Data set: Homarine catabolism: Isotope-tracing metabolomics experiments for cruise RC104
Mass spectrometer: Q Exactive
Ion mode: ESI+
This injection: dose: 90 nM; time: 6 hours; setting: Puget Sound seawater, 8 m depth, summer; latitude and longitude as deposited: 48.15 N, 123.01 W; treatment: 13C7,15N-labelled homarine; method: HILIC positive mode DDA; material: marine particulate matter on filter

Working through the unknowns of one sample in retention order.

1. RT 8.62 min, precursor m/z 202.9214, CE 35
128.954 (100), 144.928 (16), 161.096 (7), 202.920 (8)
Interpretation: Reads as inorganic or metal-containing ion.

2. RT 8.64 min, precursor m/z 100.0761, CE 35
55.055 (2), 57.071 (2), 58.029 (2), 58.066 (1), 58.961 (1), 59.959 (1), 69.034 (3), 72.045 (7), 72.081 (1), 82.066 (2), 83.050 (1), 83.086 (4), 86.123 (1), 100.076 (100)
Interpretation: C5H10NO+; most likely C5H9NO as [M+H]+. No structure assigned.
Structure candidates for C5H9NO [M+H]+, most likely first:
- Butyl isocyanate, CCCCN=C=O, p=16%
- 4-ethylazetidin-2-one, CCC1CC(=O)N1, p=7%
- other, p=77%
Annotated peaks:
- 100.076 C5H10NO+ (precursor)
- 83.050 C5H7O+ loss of NH3
- 82.066 C5H8N+ loss of H2O
- 72.081 C4H10N+ loss of CO
- 72.045 C3H6NO+ loss of C2H4
- 69.034 C4H5O+ loss of CH5N
- 58.066 C3H8N+ loss of C2H2O
- 58.029 C2H4NO+ loss of C3H6
- 57.071 C4H9+ loss of HNCO
- 55.055 C4H7+ loss of CH3NO

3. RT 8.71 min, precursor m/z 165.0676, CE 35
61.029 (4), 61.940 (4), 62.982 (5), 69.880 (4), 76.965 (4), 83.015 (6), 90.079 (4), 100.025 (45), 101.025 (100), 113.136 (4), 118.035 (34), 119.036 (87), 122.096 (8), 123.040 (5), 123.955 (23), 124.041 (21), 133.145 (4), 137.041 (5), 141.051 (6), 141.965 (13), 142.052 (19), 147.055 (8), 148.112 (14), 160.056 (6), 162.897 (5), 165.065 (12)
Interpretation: No confident formula. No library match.

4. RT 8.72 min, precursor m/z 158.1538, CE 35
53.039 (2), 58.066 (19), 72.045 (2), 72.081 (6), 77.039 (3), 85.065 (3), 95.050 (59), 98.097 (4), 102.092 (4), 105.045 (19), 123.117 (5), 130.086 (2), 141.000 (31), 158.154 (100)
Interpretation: Ion formula probably C9H20NO+. The call may need more than this one scan.

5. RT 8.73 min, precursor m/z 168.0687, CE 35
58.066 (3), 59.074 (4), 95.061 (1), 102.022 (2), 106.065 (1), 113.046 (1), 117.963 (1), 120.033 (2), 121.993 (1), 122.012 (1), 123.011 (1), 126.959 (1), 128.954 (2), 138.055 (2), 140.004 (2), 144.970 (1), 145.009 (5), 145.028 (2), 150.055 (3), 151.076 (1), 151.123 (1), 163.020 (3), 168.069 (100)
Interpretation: Ion formula probably C5H14NO3S+. A better scan would help confirm this.

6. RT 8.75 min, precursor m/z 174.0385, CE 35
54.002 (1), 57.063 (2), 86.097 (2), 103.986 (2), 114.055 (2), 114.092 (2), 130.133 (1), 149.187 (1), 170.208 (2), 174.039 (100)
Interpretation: The ion is C5H5N5NaO+. This ion alone may not settle the call.

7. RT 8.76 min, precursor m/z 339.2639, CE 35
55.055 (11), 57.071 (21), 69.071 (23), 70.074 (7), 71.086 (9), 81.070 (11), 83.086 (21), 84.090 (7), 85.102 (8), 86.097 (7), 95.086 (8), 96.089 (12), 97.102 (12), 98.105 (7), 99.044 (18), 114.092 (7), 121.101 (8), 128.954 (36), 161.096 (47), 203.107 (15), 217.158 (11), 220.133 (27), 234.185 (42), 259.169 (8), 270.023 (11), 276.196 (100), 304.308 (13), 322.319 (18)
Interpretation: Ranked ion formulas (unconfirmed): C19H35N2O3+ (score 0.63, explains 46%). Top candidate: [M+H]+ of C19H34N2O3. Under C19H35N2O3+: main product ions: 276.196 C17H26NO2+, 234.185 C15H24NO+, 161.096 C11H13O+, 121.101 C9H13+, 114.092 C6H12NO+, 99.044 C5H7O2+, 97.102 C7H13+, 95.086 C7H11+, 86.097 C5H12N+, 85.102 C6H13+, 83.086 C6H11+, 81.070 C6H9+, 71.086 C5H11+, 69.071 C5H9+, 57.071 C4H9+, 55.055 C4H7+. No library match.

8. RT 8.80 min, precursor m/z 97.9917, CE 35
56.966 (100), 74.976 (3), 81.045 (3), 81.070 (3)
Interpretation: Reads as inorganic or metal-containing ion.

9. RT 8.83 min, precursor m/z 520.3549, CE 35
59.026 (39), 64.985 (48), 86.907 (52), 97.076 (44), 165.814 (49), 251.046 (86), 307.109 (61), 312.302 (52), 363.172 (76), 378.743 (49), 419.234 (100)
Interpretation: Ion formula probably C30H51NO4P+. A better scan would help confirm this.

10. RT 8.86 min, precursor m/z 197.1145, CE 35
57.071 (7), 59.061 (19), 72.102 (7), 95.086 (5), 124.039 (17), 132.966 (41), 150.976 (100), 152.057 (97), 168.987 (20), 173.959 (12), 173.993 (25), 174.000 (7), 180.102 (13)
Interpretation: Mass differences fit C2H7N to 152.057. Low-mass fragments fit 124.039 C6H6NO2+. No confident formula. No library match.

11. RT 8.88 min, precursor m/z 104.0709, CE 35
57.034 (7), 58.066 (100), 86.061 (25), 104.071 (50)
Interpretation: Tentatively 3-aminoisobutanoic acid, CC(CN)C(=O)O or a related isomer (C4H9NO2, [M+H]+).
Structure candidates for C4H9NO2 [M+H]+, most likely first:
- 3-aminoisobutanoic acid, CC(CN)C(=O)O, p=35%
- other, p=65%
Annotated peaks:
- 104.071 C4H10NO2+ (precursor)
- 86.061 C4H8NO+ loss of H2O
- 58.066 C3H8N+ loss of CH2O2
- 57.034 C3H5O+ loss of CH5NO

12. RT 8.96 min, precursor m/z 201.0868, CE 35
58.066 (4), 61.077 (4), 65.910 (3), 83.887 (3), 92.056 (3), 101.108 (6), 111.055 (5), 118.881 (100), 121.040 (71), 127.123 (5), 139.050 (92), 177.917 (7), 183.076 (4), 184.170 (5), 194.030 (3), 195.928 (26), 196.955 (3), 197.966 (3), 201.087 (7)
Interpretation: Low-mass fragments fit 139.050 C6H7N2O2+, 101.108 C5H13N2+. No confident formula. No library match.

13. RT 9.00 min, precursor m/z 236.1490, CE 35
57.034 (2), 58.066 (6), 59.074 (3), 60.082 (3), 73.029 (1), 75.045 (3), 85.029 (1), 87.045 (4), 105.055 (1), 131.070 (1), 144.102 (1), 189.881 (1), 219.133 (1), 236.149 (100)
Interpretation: Likely C[N+](C)(C)C(CCOCC(O)CO)C(=O)[O-] (C10H21NO5, [M+H]+). Likely class: Carboxylic acids and derivatives.
Structure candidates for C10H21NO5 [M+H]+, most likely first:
- C[N+](C)(C)C(CCOCC(O)CO)C(=O)[O-], p=76%
- other, p=24%
Annotated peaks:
- 236.149 C10H22NO5+ (precursor)
- 144.102 C7H14NO2+ loss of C3H8O3
- 131.070 C6H11O3+ loss of C4H11NO2
- 105.055 C4H9O3+ loss of C6H13NO2
- 87.045 C4H7O2+ loss of C6H15NO3
- 85.029 C4H5O2+ loss of C6H17NO3
- 75.045 C3H7O2+ loss of C7H15NO3
- 73.029 C3H5O2+ loss of C7H17NO3
- 60.082 C3H10N+ protonated trimethylamine
- 58.066 C3H8N+ loss of C7H14O5
- 57.034 C3H5O+ loss of C7H17NO4

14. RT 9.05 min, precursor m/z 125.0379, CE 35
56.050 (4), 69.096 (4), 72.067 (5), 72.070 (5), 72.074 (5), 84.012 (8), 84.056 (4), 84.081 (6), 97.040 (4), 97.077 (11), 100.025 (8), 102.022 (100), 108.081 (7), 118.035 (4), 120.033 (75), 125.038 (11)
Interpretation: No confident formula. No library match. The spectrum may be mixed.

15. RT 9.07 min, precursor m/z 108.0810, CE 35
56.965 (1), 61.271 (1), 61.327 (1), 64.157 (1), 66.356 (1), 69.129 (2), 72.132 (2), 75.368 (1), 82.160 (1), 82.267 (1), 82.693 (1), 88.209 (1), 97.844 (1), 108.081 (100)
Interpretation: The ion is C7H10N+. A better scan would help confirm this.

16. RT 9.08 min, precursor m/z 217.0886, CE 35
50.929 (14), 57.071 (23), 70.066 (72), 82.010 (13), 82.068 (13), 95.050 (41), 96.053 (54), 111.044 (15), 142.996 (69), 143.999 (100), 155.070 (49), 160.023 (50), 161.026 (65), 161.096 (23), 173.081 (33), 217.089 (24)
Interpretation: Mass differences fit C4H8 to 161.026. Low-mass fragments fit 155.070 C8H11O3+, 111.044 C6H7O2+, 95.050 C6H7O+. No confident formula. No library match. The spectrum may be mixed.

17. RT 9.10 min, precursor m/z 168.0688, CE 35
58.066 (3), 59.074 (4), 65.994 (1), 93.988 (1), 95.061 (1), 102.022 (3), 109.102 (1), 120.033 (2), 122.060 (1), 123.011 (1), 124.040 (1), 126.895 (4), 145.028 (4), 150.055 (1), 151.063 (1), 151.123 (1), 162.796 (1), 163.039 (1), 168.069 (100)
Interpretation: The ion is C5H14NO3S+. A better scan would help confirm this.

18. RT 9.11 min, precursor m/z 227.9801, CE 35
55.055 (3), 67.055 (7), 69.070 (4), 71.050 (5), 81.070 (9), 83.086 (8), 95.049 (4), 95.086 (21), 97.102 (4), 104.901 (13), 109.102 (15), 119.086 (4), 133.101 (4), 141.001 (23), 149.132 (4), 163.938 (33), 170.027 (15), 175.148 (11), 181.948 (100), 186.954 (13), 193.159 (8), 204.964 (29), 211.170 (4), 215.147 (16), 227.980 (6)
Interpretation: No confident formula. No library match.

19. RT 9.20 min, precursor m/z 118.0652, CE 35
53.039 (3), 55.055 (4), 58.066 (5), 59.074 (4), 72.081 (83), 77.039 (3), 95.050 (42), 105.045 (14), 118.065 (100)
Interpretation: The ion is C8H8N+. A better scan would help confirm this.
